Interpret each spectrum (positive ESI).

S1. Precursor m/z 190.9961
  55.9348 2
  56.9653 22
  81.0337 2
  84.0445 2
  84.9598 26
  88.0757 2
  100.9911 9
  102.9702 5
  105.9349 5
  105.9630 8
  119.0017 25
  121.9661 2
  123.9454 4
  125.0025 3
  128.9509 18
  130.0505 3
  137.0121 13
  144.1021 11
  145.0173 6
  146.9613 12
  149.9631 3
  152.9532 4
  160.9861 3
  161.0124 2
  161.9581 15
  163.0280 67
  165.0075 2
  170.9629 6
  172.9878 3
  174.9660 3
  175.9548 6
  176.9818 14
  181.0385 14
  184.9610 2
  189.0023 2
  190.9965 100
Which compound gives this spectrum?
Likely inorganic or metal-containing ion. It comes off at 21 s.

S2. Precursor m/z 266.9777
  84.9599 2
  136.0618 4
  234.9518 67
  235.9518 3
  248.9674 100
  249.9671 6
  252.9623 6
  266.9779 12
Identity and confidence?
Likely inorganic or metal-containing ion. It comes off at 22 s.

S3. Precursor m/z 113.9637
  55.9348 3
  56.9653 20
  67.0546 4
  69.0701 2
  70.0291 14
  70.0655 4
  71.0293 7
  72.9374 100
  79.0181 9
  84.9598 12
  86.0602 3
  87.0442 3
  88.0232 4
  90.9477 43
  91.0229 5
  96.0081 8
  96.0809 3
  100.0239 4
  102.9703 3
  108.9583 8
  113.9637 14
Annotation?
Likely iron adduct ion: FeC2H4NO+. It comes off at 22 s.

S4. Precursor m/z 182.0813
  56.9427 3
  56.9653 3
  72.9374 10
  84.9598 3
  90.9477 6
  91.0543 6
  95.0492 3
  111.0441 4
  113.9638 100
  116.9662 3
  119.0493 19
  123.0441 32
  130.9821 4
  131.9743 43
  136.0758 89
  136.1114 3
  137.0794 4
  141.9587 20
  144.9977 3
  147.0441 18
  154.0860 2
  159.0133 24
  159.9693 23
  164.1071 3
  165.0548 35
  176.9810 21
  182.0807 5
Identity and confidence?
The ion is C9H12NO3+. Much of the strong signal is not assigned to this ion. It comes off at 22 s.

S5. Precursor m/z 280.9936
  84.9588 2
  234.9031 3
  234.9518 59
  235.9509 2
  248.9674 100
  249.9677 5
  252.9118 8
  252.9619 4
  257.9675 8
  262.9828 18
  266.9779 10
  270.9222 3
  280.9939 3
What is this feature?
Likely inorganic or metal-containing ion. It comes off at 23 s.

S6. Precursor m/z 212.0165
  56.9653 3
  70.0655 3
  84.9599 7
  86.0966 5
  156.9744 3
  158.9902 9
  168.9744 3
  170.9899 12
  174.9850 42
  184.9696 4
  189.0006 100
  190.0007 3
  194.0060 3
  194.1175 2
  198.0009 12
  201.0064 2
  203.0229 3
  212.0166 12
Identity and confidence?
Likely calcium adduct ion: CaC6H10N3OS+. It comes off at 23 s.

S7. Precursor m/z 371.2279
  87.0442 4 = C4H7O2+
  89.0598 100 = C4H9O2+
  133.0860 52 = C6H13O3+
  177.1124 10 = C8H17O4+ loss of C8H18O5
  292.9043 2
  310.9164 4
  320.9360 2
  327.2017 4 = C14H31O8+ loss of C2H4O
  330.9229 8
  348.9318 6
  350.8758 5
  352.8718 8
  368.8887 2
Which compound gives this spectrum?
[M+H]+ of C16H34O9, probably Octaethylene glycol, OCCOCCOCCOCCOCCOCCOCCOCCO. Likely class: Organooxygen compounds. It comes off at 23 s.
Ranked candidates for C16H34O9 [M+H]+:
  Octaethylene glycol, OCCOCCOCCOCCOCCOCCOCCOCCO (89%)
  none of these (11%)

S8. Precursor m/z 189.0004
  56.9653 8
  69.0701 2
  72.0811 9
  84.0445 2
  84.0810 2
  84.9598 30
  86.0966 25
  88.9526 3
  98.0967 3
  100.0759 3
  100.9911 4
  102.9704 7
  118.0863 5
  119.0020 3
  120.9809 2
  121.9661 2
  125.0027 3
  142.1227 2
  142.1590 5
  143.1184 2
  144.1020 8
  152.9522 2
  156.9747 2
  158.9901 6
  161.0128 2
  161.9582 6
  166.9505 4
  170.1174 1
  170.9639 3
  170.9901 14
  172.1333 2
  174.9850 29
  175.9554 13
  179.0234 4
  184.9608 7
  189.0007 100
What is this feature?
Likely calcium adduct ion: CaC4H9N2O2S+. It comes off at 24 s.

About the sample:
MS platform: Q Exactive
Study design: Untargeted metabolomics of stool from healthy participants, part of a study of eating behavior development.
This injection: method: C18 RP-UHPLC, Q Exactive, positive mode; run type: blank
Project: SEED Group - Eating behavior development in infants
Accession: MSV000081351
